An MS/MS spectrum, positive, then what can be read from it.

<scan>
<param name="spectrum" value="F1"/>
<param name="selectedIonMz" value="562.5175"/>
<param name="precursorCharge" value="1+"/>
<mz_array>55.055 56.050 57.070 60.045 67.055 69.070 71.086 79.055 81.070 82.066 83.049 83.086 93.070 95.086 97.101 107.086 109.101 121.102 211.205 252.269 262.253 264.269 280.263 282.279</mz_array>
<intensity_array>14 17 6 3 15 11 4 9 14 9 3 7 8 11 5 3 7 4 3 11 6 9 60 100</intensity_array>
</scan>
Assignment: Best ion formula, uncertain: C36H68NO3+. Confidence 0.60. Retention 3.6 min.
Peaks: 55.055 C4H7+ | 56.050 C3H6N+ | 57.070 C4H9+ | 67.055 C5H7+ | 69.070 C5H9+ | 79.055 C6H7+ | 81.070 C6H9+ | 82.066 C5H8N+ | 83.086 C6H11+ | 93.070 C7H9+ | 95.086 C7H11+ | 97.101 C7H13+ | 109.101 C8H13+ | 252.269 C17H34N+ | 262.253 C18H32N+ | 264.269 C18H34N+ | 280.263 C18H34NO+ | 282.279 C18H36NO+

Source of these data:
Species: Golden Syrian hamster
Acquired on: Q Exactive Plus
Run details: method: C8 column, positive mode, Q Exactive Plus; material: liver; health: uninfected; treatment: no antibiotics
Dataset: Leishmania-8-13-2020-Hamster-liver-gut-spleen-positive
